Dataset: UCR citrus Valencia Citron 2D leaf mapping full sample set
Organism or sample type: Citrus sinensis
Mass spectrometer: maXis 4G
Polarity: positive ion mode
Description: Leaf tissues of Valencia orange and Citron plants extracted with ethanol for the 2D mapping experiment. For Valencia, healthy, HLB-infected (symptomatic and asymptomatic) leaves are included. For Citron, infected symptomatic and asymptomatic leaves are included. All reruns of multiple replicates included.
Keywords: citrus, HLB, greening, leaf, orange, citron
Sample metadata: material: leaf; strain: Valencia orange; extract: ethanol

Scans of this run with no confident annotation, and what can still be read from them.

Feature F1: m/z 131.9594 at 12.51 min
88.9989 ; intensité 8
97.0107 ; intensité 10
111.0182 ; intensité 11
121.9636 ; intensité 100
Reads as inorganic or metal-containing ion. A better scan would help confirm this. Confidence 0.77.

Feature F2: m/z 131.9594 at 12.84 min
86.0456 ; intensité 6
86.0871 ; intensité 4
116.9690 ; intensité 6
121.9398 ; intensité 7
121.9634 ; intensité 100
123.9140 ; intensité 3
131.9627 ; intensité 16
Reads as inorganic or metal-containing ion. Confidence 0.80.

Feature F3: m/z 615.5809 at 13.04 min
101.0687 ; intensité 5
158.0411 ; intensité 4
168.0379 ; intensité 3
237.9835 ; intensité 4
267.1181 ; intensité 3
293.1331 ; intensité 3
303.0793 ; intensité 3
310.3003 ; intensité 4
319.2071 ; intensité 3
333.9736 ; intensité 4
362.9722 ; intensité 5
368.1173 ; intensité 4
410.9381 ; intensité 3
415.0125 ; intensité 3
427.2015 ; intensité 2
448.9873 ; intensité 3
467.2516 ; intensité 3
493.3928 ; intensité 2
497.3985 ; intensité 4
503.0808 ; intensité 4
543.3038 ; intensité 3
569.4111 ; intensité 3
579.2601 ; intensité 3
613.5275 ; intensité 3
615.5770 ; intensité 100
Ion formula probably C38H76N2NaO2+. Another ion of the same compound would help confirm this.

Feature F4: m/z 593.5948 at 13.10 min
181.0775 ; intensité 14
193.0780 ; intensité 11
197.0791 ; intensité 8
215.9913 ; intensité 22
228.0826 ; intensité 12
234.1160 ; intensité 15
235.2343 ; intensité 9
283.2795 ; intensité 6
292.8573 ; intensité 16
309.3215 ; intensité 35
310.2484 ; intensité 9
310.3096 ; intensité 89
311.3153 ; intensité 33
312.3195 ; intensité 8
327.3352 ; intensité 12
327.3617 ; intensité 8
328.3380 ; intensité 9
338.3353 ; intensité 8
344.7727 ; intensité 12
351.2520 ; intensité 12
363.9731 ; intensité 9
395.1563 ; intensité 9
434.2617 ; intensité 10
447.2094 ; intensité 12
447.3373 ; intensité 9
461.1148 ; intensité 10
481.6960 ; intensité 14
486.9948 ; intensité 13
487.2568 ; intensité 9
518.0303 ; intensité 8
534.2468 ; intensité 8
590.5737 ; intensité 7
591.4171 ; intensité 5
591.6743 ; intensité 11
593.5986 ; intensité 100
Fragment formulas: 327.3352 C20H43N2O+, 310.3096 C20H40NO+. Ion formula probably C38H77N2O2+.

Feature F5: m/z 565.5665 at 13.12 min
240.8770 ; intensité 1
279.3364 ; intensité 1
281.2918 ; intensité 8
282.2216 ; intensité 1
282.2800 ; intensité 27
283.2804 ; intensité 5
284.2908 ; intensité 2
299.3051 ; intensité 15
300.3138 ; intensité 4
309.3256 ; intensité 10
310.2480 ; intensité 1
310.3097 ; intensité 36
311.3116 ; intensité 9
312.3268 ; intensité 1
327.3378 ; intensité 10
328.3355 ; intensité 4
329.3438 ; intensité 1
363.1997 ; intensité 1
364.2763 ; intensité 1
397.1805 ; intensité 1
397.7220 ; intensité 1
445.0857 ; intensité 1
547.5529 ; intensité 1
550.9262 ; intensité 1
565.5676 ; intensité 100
Main product ions: 310.3097 C20H40NO+, 282.2800 C18H36NO+. Likely N-[2-(hexadecanoylamino)ethyl]octadecanamide, CCCCCCCCCCCCCCCCCC(=O)NCCNC(=O)CCCCCCCCCCCCCCC or a close isomer (C36H72N2O2, [M+H]+). Confidence 0.72.
Possible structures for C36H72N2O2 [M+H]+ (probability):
- N-[2-(hexadecanoylamino)ethyl]octadecanamide, CCCCCCCCCCCCCCCCCC(=O)NCCNC(=O)CCCCCCCCCCCCCCC, p=0.72
- none of these, p=0.28

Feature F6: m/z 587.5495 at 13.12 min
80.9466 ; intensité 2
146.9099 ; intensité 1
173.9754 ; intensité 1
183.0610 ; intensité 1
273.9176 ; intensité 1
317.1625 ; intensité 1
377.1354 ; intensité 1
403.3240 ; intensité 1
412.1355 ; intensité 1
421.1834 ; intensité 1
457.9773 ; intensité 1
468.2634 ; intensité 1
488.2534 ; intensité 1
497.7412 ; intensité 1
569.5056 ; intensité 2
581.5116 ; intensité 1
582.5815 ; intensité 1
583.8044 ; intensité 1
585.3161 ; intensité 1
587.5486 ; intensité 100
Composition C36H72N2NaO2+; not identified further. Another ion of the same compound would help confirm this.

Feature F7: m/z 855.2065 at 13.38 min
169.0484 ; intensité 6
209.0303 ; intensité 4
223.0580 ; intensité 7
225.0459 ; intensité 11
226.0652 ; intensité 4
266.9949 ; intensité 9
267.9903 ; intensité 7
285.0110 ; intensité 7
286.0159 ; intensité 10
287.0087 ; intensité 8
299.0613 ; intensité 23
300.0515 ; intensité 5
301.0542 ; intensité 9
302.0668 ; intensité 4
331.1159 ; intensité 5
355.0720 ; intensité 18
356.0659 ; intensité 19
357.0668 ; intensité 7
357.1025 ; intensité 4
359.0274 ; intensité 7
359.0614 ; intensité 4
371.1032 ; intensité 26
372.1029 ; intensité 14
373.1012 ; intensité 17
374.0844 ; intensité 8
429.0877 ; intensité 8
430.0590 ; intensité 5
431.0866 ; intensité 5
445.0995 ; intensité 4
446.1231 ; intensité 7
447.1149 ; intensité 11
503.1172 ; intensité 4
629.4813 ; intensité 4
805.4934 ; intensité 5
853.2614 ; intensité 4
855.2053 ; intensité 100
Ion formula probably C42H40NaO18+. A better scan would help confirm this. Confidence 0.77.

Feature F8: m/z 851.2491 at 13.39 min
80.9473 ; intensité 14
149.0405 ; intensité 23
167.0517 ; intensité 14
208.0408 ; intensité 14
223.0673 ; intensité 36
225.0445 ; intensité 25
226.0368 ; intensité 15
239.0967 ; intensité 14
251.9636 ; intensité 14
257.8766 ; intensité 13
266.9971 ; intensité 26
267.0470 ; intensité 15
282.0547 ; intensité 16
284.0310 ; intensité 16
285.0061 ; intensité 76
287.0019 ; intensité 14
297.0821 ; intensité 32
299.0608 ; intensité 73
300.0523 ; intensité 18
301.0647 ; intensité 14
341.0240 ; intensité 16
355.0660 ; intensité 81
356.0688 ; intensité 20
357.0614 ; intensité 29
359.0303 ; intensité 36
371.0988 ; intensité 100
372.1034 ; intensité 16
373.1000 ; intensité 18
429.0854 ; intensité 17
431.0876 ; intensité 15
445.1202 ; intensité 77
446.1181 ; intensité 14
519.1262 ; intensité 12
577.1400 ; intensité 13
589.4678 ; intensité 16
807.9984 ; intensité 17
Reads as siloxane background ion. Confidence 0.95.

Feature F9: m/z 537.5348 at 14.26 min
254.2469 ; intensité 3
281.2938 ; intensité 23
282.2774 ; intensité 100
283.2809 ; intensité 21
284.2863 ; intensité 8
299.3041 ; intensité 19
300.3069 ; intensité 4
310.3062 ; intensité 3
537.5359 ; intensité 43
Likely formula C34H68N2O2 ([M+H]+, ion C34H69N2O2+). A better scan would help confirm this. Confidence 0.93.
Possible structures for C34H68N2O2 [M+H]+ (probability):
- N-[2-(hexadecanoylamino)ethyl]hexadecanamide, CCCCCCCCCCCCCCCC(=O)NCCNC(=O)CCCCCCCCCCCCCCC, p=0.45
- none of these, p=0.55

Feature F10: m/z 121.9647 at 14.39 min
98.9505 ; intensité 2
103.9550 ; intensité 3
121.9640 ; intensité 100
Reads as inorganic or metal-containing ion. A better scan would help confirm this. Confidence 0.72.

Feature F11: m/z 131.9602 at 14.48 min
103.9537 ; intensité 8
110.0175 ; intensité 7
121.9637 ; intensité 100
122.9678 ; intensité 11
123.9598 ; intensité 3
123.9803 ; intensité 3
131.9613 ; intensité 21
Reads as inorganic or metal-containing ion. Confidence 0.80.

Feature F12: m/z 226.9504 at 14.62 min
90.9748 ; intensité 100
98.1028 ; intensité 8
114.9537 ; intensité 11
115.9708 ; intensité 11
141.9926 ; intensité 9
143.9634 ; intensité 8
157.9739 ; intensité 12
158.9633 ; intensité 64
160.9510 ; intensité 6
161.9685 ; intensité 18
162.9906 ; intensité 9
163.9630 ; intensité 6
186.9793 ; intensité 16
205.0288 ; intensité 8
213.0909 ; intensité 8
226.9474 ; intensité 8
Reads as inorganic or metal-containing ion. Confidence 0.80.

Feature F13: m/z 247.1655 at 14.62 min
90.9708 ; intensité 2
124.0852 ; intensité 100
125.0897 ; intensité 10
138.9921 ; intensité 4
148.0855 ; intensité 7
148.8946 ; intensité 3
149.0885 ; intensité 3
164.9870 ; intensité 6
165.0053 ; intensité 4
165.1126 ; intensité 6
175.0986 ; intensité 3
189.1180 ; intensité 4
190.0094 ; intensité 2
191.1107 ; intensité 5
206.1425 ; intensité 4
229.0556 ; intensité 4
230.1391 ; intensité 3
Composition C12H19N6+; not identified further. A better scan would help confirm this. Some main peaks are unassigned, so the spectrum may be mixed.

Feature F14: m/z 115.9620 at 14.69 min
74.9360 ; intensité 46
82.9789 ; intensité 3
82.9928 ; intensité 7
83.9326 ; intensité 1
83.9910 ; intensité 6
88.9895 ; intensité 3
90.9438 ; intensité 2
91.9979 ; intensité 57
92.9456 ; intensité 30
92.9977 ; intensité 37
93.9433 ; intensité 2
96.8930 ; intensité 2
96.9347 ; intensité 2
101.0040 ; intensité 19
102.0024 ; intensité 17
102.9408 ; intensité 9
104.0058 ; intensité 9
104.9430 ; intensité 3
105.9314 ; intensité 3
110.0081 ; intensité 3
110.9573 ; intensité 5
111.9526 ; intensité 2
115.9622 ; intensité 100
Reads as inorganic or metal-containing ion. A better scan would help confirm this. Confidence 0.72.

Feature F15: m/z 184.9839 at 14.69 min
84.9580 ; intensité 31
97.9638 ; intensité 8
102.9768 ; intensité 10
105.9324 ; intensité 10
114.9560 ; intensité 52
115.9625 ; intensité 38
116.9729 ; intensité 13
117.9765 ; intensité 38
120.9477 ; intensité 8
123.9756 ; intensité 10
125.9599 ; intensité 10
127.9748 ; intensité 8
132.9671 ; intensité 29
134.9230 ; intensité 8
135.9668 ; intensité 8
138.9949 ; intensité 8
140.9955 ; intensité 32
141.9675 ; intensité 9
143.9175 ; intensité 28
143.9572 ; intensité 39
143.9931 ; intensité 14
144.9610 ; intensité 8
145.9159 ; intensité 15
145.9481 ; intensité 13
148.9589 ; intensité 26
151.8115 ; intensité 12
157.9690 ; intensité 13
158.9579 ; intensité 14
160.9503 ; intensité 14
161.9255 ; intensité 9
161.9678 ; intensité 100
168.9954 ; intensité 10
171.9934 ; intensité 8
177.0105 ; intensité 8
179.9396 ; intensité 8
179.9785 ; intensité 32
Reads as inorganic or metal-containing ion. A better scan would help confirm this. Confidence 0.78.
